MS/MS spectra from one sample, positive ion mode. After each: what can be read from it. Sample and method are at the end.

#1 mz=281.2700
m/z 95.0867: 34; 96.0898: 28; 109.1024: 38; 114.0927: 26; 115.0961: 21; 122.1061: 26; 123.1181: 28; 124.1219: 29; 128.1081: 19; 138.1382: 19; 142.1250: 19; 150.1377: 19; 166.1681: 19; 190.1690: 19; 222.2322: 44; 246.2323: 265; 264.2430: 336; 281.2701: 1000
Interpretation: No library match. No formula scored well. Eluted at 1706 s.

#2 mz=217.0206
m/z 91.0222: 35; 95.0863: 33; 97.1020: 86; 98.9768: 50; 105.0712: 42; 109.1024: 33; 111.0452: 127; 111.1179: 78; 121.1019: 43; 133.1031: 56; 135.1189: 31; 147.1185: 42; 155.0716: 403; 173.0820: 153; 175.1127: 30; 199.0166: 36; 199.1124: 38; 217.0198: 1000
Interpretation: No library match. No formula scored well. Eluted at 1718 s.

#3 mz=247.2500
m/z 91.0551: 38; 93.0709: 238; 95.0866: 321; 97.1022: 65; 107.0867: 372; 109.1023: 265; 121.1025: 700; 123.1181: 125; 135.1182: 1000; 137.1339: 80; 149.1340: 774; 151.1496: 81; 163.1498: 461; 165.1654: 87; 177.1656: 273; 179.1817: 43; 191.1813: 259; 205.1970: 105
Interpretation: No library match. No formula scored well. Eluted at 1726 s.

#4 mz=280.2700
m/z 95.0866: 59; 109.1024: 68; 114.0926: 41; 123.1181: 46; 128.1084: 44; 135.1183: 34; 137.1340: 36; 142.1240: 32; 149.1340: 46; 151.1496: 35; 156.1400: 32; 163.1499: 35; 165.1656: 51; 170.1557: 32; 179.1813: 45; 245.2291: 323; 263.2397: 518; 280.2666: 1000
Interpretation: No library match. No formula scored well. Eluted at 1739 s.

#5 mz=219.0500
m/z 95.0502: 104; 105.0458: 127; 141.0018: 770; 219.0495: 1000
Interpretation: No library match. No formula scored well. By mass alone: 95.0502 C6H7O+. Eluted at 1745 s.

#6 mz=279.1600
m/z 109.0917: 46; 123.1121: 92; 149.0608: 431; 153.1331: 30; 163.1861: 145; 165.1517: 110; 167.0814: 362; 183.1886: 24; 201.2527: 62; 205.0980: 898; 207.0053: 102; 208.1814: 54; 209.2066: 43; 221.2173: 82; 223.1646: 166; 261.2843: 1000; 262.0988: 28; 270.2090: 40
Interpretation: Ion formula C16H23O4+; adduct and structure open. This scan alone may not settle the call. Some main peaks are unassigned, so the spectrum may be mixed. Eluted at 1762 s.

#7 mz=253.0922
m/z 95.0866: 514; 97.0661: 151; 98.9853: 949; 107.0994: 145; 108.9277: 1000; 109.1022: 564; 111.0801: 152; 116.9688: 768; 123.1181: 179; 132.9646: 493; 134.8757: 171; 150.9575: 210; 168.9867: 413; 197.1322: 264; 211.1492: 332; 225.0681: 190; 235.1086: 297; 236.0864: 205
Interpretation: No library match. No formula scored well. By mass alone: 123.1181 C9H15+, 109.1022 C8H13+, 97.0661 C6H9O+, 95.0866 C7H11+. Eluted at 1762 s.

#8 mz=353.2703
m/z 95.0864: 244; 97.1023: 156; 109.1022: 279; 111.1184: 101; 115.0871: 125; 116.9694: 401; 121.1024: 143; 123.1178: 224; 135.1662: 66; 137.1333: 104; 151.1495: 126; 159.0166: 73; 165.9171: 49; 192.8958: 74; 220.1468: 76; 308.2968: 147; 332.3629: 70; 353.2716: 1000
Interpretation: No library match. No formula scored well. By mass alone: 151.1495 C11H19+, 123.1178 C9H15+, 121.1024 C9H13+, 111.1184 C8H15+, 109.1022 C8H13+, 97.1023 C7H13+, 95.0864 C7H11+. Eluted at 1770 s.

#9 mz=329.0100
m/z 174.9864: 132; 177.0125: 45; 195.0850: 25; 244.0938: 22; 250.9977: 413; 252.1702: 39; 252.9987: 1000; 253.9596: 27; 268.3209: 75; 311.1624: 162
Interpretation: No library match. Formula candidates: C14H10NaO6S+ (score 0.11, explains 42%). Eluted at 1780 s.

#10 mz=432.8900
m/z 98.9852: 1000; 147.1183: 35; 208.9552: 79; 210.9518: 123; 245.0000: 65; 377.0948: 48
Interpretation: Likely inorganic or metal-containing ion. Estimated probability 0.80. Eluted at 1785 s.

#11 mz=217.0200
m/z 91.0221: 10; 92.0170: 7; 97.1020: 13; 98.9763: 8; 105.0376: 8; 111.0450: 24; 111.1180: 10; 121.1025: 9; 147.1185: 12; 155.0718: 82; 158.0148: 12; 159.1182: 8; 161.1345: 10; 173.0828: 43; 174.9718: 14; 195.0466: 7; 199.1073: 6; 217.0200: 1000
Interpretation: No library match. No formula scored well. Eluted at 1786 s.

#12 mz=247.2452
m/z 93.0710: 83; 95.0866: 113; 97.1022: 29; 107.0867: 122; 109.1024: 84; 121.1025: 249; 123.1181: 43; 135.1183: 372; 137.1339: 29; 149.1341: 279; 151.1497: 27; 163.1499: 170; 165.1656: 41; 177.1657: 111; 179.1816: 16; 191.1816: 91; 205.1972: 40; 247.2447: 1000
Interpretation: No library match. No formula scored well. By mass alone: 165.1656 C12H21+, 163.1499 C12H19+, 151.1497 C11H19+, 149.1341 C11H17+, 137.1339 C10H17+, 135.1183 C10H15+, 123.1181 C9H15+, 121.1025 C9H13+, 109.1024 C8H13+, 107.0867 C8H11+. Eluted at 1792 s.

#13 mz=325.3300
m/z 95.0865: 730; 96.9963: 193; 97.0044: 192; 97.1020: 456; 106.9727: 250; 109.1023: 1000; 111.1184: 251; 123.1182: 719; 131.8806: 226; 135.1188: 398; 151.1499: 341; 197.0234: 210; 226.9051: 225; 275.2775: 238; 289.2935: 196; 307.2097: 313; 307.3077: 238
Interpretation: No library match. No formula scored well. By mass alone: 123.1182 C9H15+, 111.1184 C8H15+, 109.1023 C8H13+, 97.1020 C7H13+, 95.0865 C7H11+. Eluted at 1809 s.

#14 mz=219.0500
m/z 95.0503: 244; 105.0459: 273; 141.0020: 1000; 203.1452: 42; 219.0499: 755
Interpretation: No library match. No formula scored well. By mass alone: 95.0503 C6H7O+. Eluted at 1818 s.

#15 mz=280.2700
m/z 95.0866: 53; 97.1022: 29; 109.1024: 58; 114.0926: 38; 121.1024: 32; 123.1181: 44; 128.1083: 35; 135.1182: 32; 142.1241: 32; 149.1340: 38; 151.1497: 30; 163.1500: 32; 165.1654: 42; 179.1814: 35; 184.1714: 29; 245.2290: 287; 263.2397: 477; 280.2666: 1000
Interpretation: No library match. No formula scored well. Eluted at 1823 s.

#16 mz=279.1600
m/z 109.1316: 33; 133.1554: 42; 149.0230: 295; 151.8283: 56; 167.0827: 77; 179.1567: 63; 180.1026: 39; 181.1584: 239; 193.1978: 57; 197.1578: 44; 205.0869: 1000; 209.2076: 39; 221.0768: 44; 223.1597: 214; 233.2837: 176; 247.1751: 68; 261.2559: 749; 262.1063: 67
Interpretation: Best ion formula, uncertain: C16H23O4+. Eluted at 1827 s.

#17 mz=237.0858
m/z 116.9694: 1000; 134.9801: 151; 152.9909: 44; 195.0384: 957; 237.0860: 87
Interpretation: Probably not a sample metabolite as such: calcium adduct ion, CaC8H21O3S+. Estimated probability 0.93. Eluted at 1857 s.

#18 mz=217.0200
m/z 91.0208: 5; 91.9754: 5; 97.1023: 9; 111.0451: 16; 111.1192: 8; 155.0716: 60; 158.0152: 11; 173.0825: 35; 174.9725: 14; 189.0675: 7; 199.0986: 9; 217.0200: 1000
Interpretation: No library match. No formula scored well. Eluted at 1862 s.

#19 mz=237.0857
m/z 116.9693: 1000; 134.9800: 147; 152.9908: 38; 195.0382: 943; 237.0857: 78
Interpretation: Probably not a sample metabolite as such: calcium adduct ion, CaC8H21O3S+. Estimated probability 0.93. Eluted at 1918 s.

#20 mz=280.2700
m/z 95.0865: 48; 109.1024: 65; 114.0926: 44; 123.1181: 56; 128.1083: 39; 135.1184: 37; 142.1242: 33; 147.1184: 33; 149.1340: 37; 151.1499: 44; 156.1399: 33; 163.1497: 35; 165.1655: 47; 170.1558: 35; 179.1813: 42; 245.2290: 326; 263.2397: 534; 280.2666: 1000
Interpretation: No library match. No formula scored well. Eluted at 1922 s.

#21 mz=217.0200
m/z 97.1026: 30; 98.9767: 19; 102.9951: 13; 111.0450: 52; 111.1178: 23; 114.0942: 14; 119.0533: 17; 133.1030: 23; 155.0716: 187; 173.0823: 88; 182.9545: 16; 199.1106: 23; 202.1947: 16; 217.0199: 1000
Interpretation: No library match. No formula scored well. Eluted at 1928 s.

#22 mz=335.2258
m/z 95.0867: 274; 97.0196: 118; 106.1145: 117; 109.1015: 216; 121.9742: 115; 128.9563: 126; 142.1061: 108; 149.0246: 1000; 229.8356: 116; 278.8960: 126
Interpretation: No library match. Formula candidates: C17H35O4S+ (score 0.23, explains 35%). By mass alone: 95.0867 C7H11+. Eluted at 1937 s.

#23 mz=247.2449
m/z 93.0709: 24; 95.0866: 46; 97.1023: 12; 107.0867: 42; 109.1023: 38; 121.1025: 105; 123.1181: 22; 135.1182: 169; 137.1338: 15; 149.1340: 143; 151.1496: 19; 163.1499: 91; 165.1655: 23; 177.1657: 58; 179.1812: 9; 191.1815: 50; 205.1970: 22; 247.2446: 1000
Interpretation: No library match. No formula scored well. By mass alone: 165.1655 C12H21+, 163.1499 C12H19+, 151.1496 C11H19+, 149.1340 C11H17+, 137.1338 C10H17+, 135.1182 C10H15+, 123.1181 C9H15+, 121.1025 C9H13+, 109.1023 C8H13+, 107.0867 C8H11+, 97.1023 C7H13+, 95.0866 C7H11+, 93.0709 C7H9+. Eluted at 1948 s.

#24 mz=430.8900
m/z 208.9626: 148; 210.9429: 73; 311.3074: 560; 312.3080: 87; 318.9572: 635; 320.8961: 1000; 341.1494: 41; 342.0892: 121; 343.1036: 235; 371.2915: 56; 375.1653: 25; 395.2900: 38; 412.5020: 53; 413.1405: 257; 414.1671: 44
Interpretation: Likely inorganic or metal-containing ion. This scan alone may not settle the call. Estimated probability 0.78. Eluted at 1956 s.

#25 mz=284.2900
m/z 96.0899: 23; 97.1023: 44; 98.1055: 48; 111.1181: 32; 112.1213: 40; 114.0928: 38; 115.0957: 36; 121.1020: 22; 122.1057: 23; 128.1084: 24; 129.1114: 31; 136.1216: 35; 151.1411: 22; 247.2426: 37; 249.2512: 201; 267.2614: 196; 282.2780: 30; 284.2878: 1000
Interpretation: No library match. No formula scored well. Eluted at 1980 s.

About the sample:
Organism or sample type: Mus musculus
Mass spectrometer: LTQ Orbitrap Velos
Preparation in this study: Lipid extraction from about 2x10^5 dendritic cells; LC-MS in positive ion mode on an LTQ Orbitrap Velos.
Material: dendritic cells
Time: 8 h
Method: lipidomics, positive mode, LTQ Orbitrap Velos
Treatment: West Nile virus wild type (WNV-NY)
Study: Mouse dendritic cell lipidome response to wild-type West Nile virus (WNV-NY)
Tags: omics, proteomics, West Nile virus
